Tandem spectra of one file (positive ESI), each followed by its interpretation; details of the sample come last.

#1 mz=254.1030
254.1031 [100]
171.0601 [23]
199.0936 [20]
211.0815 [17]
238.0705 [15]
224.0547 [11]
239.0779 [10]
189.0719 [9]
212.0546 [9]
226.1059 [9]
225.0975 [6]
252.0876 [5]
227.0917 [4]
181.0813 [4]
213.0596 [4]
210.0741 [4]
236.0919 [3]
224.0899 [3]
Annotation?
Mass differences fit H2O to 236.0919, HCN to 227.0917, C3H6 to 212.0546. Elutes at 321 s.

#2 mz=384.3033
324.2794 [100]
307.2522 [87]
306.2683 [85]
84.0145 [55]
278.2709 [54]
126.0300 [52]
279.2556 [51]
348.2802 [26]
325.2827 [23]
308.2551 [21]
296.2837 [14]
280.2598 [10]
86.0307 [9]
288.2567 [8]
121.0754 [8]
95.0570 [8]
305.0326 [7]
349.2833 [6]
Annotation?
Mass differences fit 2 H2O to 348.2802. By mass alone: 121.0754 C7H9N2+. Elutes at 323 s.

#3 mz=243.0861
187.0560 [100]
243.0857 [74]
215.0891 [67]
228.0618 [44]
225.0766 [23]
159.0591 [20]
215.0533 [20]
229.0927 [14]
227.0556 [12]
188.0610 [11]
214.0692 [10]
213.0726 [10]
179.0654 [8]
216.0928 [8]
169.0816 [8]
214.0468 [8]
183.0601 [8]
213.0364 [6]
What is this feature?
Mass differences fit C2H4 to 215.0533. Elutes at 332 s.

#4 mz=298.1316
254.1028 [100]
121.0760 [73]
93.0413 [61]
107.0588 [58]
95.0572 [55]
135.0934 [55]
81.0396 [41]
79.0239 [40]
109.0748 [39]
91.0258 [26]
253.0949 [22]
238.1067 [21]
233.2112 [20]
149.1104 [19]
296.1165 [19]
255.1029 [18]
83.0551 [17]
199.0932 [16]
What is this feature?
By mass alone: 121.0760 C7H9N2+. Elutes at 333 s.

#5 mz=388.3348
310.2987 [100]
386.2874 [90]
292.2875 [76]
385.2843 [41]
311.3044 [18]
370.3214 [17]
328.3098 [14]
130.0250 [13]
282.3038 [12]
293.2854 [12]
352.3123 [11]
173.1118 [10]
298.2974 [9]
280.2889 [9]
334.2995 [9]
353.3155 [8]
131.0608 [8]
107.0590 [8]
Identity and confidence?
Mass differences fit 2 H2O to 352.3123. By mass alone: 131.0608 C8H7N2+. Elutes at 336 s.

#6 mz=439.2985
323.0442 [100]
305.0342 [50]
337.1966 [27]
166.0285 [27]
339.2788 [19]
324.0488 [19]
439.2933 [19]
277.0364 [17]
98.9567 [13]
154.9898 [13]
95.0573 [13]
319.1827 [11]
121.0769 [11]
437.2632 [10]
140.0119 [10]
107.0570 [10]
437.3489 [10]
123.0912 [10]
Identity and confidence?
By mass alone: 123.0912 C7H11N2+. Elutes at 341 s.

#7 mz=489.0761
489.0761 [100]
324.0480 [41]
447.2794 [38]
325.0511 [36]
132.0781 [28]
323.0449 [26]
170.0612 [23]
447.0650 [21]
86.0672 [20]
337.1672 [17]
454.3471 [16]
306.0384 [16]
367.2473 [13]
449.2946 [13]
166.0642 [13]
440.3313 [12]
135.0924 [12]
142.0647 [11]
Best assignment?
Mass differences fit C2H2O to 447.0650. By mass alone: 142.0647 C10H8N+. Elutes at 359 s.

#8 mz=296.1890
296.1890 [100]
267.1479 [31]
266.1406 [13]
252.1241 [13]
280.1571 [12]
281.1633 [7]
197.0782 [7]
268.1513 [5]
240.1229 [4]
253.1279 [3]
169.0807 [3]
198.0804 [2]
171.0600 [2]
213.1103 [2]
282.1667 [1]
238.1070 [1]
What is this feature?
Unassigned. Elutes at 380 s.

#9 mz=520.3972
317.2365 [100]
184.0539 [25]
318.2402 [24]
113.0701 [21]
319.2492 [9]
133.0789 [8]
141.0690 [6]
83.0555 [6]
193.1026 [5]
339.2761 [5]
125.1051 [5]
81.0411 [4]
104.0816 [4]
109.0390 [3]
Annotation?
By mass alone: 141.0690 C11H9+, 113.0701 C5H9N2O+. Elutes at 394 s.

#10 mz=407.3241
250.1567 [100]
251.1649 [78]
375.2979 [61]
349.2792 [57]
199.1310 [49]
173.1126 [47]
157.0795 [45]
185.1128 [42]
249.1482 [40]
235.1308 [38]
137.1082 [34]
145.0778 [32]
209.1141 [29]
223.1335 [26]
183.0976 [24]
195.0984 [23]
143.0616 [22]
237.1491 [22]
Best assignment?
Mass differences fit CH4O to 375.2979. By mass alone: 137.1082 C8H13N2+. Elutes at 403 s.

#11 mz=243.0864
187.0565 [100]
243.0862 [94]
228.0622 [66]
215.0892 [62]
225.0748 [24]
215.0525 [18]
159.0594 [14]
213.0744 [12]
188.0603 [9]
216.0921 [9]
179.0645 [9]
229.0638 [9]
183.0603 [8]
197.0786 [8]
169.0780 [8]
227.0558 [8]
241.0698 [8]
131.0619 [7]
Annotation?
Mass differences fit H2O to 225.0748, CH2O to 213.0744. Elutes at 410 s.

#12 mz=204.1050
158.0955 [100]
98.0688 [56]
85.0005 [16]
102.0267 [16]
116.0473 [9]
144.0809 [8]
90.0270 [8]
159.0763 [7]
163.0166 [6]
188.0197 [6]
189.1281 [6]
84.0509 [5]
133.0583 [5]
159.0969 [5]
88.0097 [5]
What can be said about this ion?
Unknown. Elutes at 509 s.

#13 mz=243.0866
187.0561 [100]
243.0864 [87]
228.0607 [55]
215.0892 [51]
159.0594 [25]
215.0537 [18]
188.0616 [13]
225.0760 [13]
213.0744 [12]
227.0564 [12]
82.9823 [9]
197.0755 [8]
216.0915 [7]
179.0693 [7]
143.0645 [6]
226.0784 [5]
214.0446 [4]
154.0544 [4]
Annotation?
Mass differences fit H2O to 225.0760, C2H4 to 215.0537, CH2O to 213.0744. Elutes at 515 s.

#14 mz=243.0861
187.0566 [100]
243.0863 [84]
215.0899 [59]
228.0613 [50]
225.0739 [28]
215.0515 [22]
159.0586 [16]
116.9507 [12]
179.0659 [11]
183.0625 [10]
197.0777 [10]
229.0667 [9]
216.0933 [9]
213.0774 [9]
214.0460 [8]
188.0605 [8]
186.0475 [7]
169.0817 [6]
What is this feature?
Mass differences fit H2O to 225.0739, CO to 215.0899. Elutes at 580 s.

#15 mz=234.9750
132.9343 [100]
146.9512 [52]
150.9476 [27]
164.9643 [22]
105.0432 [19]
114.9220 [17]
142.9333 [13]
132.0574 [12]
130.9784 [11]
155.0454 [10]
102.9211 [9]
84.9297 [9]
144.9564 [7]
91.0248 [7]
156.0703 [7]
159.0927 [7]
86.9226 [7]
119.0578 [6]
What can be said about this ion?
Reads as inorganic or metal-containing ion. Elutes at 584 s.

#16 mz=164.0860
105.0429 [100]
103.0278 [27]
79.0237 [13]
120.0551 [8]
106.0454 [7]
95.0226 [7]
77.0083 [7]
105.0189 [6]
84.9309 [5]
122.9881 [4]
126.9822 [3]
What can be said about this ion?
No confident match or formula. Elutes at 588 s.

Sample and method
Source: Boletopsis grisea group
Mass spectrometer: impact HD
Setting: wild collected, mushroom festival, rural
Material: mushroom fruiting body tissue
Extract: methanol
Dataset: Mount Pisgah Mushrooms 2019 Samples
Tags: Mushrooms, Mount Pisgah
